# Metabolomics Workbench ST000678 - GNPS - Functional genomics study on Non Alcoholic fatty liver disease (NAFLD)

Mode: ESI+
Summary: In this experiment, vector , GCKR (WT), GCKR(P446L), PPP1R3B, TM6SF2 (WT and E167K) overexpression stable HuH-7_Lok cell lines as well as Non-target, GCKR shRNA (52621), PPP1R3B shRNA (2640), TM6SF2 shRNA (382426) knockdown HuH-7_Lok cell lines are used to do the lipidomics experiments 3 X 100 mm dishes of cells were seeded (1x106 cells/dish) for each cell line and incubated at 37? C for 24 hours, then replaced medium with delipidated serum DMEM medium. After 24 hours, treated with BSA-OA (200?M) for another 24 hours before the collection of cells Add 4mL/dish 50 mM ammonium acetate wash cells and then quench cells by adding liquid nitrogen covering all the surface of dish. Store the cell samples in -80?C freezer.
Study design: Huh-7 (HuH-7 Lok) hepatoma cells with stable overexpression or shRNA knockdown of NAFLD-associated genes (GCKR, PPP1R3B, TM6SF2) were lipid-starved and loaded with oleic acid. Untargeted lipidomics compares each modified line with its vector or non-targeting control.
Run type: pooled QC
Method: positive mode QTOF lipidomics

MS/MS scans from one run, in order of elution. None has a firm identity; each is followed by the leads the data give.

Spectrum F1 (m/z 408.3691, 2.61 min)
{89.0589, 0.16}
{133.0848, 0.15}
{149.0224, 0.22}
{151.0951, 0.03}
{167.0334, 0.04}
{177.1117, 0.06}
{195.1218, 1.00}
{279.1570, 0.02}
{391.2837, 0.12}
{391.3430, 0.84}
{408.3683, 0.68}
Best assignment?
[M+NH4]+ of C22H46O5; a weak lead is 2-[2-[2-(2-tetradecoxyethoxy)ethoxy]ethoxy]ethanol, CCCCCCCCCCCCCCOCCOCCOCCOCCO or something close to it. Class: Organooxygen compounds. Confidence 0.50.
Annotated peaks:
- 408.3683 C22H50NO5+ (precursor)
- 391.3430 C22H47O5+ (NH3 lost)
- 195.1218 C8H19O5+
Ranked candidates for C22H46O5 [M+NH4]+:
- 0.50 2-[2-[2-(2-tetradecoxyethoxy)ethoxy]ethoxy]ethanol, CCCCCCCCCCCCCCOCCOCCOCCOCCO
- 0.50 none of these

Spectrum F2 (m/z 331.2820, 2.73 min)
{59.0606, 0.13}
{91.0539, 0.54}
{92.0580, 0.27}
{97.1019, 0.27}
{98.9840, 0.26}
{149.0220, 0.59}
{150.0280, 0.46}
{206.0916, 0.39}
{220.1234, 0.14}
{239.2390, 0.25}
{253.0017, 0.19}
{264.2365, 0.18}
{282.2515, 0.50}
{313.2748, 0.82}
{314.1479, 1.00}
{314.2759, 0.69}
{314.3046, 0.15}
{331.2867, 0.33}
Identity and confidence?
Ion formula C19H39O4+; adduct and structure open.

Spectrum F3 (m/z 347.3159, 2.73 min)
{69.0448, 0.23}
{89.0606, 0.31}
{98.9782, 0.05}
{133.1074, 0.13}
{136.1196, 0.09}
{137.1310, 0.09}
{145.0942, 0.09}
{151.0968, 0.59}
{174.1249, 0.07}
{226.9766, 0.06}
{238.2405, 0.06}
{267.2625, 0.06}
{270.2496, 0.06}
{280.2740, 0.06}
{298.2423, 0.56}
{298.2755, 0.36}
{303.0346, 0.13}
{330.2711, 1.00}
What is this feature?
Ion formula C20H43O4+; adduct and structure open. Another ion of the same compound would help confirm this.

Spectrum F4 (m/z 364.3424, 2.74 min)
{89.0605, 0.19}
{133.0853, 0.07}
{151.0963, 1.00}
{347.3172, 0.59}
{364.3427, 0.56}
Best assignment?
[M+NH4]+ of C20H42O4; probably 2-[2-(2-tetradecoxyethoxy)ethoxy]ethanol, CCCCCCCCCCCCCCOCCOCCOCCO or a near isomer. Class: Organooxygen compounds. Confidence 0.72.
Annotated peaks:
- 364.3427 C20H46NO4+ (precursor)
- 347.3172 C20H43O4+ (NH3 lost)
- 151.0963 C6H15O4+
Ranked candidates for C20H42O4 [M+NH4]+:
- 0.72 2-[2-(2-tetradecoxyethoxy)ethoxy]ethanol, CCCCCCCCCCCCCCOCCOCCOCCO
- 0.28 none of these

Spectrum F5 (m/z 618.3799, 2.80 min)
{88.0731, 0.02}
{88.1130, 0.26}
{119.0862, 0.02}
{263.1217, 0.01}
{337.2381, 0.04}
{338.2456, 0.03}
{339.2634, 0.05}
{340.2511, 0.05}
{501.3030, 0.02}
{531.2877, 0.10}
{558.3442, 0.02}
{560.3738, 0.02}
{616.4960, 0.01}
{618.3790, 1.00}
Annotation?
Small ions: 119.0862 C9H11+, 88.1130 C5H14N+. Formula: undetermined. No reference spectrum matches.

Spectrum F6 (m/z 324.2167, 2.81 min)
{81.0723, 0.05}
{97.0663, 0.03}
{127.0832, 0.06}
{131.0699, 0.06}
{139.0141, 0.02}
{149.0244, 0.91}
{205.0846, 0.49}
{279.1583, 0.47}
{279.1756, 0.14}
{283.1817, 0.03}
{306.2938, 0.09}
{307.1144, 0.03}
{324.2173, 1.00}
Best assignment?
Ion formula C18H30NO4+; adduct and structure open. A better scan would help confirm this.

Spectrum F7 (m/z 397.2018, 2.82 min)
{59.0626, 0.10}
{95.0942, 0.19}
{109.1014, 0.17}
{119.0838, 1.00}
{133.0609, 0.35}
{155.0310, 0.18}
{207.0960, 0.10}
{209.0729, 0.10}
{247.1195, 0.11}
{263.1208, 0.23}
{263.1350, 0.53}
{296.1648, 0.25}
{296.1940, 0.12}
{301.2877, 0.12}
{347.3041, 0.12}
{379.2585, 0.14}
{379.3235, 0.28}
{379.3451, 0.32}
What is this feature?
Best ion formula, uncertain: C24H29O5+. A better scan would help confirm this.

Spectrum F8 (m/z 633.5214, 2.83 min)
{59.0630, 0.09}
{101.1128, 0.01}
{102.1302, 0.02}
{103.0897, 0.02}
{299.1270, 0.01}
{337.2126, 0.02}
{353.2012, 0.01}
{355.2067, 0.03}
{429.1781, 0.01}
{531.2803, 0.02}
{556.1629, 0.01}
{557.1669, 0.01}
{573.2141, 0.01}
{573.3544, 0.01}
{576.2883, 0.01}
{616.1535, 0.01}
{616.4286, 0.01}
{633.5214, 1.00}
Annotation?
Best ion formula, uncertain: C38H69N2O5+. Another ion of the same compound would help confirm this.

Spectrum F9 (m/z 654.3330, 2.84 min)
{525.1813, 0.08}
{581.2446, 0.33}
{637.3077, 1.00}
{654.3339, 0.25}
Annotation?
Tentatively CC(C)(C)c1ccc(OP2(=O)OCC3(CO2)COP(=O)(Oc2ccc(C(C)(C)C)cc2C(C)(C)C)OC3)c(C(C)(C)C)c1 (C33H50O8P2, [M+NH4]+). A better scan would help confirm this. Confidence 0.58.
Annotated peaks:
- 654.3339 C33H54NO8P2+ (precursor)
- 637.3077 C33H51O8P2+ (NH3 lost)
- 581.2446 C29H43O8P2+ (C4H11N lost)
- 525.1813 C25H35O8P2+
Ranked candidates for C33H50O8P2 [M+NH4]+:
- 0.58 CC(C)(C)c1ccc(OP2(=O)OCC3(CO2)COP(=O)(Oc2ccc(C(C)(C)C)cc2C(C)(C)C)OC3)c(C(C)(C)C)c1
- 0.42 none of these

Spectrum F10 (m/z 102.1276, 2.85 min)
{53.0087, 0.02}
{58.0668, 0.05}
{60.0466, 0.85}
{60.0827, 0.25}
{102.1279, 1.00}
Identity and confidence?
Best ion formula, uncertain: C6H16N+.

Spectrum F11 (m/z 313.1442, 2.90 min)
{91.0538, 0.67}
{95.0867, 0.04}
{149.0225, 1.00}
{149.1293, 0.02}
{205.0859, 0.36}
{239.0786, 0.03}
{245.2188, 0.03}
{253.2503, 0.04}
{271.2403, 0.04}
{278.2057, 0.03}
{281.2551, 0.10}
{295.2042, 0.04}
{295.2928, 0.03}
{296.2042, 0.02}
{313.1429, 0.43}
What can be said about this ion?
[M+H]+ of C19H20O4; probably Benzyl butyl phthalate, CCCCOC(=O)c1ccccc1C(=O)OCc1ccccc1 or a near isomer. Class: Benzene and substituted derivatives. Confidence 0.80.
Annotated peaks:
- 313.1429 C19H21O4+ (precursor)
- 205.0859 C12H13O3+
- 149.0225 C8H5O3+
- 91.0538 C7H7+
Ranked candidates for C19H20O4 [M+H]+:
- 0.44 Benzyl butyl phthalate, CCCCOC(=O)c1ccccc1C(=O)OCc1ccccc1
- 0.56 none of these

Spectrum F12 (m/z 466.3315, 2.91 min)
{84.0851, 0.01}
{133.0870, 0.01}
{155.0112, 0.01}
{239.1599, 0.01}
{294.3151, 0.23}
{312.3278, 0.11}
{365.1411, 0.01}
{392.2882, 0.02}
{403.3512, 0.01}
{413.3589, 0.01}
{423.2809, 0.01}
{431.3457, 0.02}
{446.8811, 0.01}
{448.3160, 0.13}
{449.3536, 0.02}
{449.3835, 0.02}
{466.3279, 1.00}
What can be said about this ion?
Likely the lipid LPE O-18:1 (C23H48NO6P, [M+H]+). Confidence 0.88.
Annotated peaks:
- 466.3279 C23H49NO6P+ (precursor)
- 448.3160 C23H47NO5P+ (H2O lost)
- 312.3278 C20H42NO+
- 294.3151 C20H40N+

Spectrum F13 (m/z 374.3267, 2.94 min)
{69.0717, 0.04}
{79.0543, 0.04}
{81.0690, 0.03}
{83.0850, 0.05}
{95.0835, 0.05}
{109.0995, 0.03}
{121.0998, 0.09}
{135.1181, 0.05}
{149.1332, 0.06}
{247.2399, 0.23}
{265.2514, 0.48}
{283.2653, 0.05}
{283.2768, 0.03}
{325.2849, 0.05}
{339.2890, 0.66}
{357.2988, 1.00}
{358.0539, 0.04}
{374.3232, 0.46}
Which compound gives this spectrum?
Likely the lipid MG 18:1 (C21H40O4, [M+NH4]+). Confidence 0.89.
Annotated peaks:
- 374.3232 C21H44NO4+ (precursor)
- 357.2988 C21H41O4+ (NH3 lost)
- 339.2890 C21H39O3+ (H2O + NH3 lost)
- 265.2514 C18H33O+
- 149.1332 C11H17+
- 83.0850 C6H11+

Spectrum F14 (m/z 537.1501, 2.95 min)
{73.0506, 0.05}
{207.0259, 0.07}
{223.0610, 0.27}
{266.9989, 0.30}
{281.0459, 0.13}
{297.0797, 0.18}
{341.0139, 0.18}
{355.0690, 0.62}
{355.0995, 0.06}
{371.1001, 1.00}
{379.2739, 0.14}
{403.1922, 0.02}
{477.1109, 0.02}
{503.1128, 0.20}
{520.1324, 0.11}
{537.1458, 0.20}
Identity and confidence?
Likely siloxane background ion. Confidence 0.95.

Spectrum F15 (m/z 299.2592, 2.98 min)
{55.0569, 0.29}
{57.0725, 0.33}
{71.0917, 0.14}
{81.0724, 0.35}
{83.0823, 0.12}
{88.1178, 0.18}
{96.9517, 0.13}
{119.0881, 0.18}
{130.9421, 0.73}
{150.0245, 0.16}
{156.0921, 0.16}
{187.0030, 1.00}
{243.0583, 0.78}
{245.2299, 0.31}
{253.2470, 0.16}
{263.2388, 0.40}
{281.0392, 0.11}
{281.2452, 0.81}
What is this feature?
Ion formula C18H35O3+; adduct and structure open. A better scan would help confirm this.

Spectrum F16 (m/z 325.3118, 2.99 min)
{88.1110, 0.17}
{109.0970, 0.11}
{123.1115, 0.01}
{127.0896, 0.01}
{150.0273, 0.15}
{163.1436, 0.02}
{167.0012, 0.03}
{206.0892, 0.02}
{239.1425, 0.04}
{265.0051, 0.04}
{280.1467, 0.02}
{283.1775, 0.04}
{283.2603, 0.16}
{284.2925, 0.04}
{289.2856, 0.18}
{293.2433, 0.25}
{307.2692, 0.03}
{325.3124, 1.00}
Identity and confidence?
Small ions: 88.1110 C5H14N+. Formula: undetermined. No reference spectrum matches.

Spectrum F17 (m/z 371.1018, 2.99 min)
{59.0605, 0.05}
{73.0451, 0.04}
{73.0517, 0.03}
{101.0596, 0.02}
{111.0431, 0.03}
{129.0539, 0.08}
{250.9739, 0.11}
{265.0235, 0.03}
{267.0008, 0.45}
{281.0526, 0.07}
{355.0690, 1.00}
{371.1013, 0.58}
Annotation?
Likely siloxane background ion. Confidence 0.95.

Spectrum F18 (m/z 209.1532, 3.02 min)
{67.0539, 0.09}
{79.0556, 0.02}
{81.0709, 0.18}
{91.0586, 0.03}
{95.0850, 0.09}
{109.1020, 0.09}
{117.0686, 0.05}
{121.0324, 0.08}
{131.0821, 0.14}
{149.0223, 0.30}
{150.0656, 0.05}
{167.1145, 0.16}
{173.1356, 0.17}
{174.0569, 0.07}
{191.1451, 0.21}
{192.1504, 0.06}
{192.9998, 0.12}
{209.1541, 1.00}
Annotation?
Ion formula C13H21O2+; adduct and structure open. A better scan would help confirm this.

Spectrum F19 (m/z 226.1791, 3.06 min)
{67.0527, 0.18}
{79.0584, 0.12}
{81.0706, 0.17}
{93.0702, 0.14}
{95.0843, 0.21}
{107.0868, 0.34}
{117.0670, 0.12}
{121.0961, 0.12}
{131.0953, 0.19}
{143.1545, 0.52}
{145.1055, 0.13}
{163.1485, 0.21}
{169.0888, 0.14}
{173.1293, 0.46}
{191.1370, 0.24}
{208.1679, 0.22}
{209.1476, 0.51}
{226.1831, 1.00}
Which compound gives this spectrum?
Neutral losses: H2O to 208.1679. Small ions: 163.1485 C12H19+, 93.0702 C7H9+, 81.0706 C6H9+. Formula: undetermined. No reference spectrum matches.

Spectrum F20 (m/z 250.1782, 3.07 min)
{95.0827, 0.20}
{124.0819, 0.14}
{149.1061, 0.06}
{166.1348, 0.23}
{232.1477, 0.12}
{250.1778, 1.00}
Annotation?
Ion C13H25NNaO2+, likely [M+Na]+ of C13H25NO2; structure open. Class: Fatty Acyls. Another ion of the same compound would help confirm this. Confidence 0.90.

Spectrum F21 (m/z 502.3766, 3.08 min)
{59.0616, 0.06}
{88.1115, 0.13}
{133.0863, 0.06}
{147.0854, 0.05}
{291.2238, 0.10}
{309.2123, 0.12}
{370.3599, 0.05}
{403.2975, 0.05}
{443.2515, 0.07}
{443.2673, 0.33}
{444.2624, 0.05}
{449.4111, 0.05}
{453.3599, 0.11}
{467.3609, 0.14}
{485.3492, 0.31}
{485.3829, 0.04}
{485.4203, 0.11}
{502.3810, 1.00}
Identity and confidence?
Neutral losses: NH3 to 485.3492. Small ions: 133.0863 C6H13O3+, 88.1115 C5H14N+. Possible markers: 133.0863 (polyethylene glycol unit). Formula: undetermined. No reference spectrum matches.

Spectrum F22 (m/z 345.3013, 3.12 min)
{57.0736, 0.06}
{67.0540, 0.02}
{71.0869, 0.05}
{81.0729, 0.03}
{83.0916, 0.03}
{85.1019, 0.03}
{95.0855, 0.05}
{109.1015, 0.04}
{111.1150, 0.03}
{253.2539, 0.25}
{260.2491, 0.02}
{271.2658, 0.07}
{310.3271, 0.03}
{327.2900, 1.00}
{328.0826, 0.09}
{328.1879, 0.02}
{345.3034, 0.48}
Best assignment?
Tentatively the lipid MG 17:0 (C20H40O4, [M+H]+). Confidence 0.62.
Annotated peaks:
- 345.3034 C20H41O4+ (precursor)
- 327.2900 C20H39O3+ (H2O lost)
- 253.2539 C17H33O+ (C3H8O3 lost)
- 109.1015 C8H13+
- 95.0855 C7H11+

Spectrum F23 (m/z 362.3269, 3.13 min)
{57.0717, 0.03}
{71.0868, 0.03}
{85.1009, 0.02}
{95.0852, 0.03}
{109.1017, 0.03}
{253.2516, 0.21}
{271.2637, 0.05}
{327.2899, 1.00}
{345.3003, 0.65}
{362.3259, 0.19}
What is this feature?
Likely the lipid MG 17:0 (C20H40O4, [M+NH4]+). Confidence 0.83.
Annotated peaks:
- 362.3259 C20H44NO4+ (precursor)
- 345.3003 C20H41O4+ (NH3 lost)
- 327.2899 C20H39O3+ (H2O + NH3 lost)
- 271.2637 C17H35O2+ (C3H9NO2 lost)
- 253.2516 C17H33O+

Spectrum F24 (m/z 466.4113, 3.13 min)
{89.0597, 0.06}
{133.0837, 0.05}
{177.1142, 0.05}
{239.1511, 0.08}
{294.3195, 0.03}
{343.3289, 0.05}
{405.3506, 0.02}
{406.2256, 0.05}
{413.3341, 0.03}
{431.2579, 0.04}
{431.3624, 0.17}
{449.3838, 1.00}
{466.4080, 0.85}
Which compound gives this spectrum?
[M+NH4]+ of C25H52O6; a weak lead is CCCCCCCCCCCCCCCOCCOCCOCCOCCOCCO or something close to it. Class: Organooxygen compounds. Confidence 0.57.
Annotated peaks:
- 466.4080 C25H56NO6+ (precursor)
- 449.3838 C25H53O6+ (NH3 lost)
Ranked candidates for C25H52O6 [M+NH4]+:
- 0.57 CCCCCCCCCCCCCCCOCCOCCOCCOCCOCCO
- 0.43 none of these

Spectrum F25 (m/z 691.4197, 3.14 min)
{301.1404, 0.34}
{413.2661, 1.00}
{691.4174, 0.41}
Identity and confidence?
Best ion formula, uncertain: C40H60NaO8+. Confidence 0.55.
Annotated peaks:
- 691.4174 C40H60NaO8+ (precursor)
- 301.1404 C16H22NaO4+
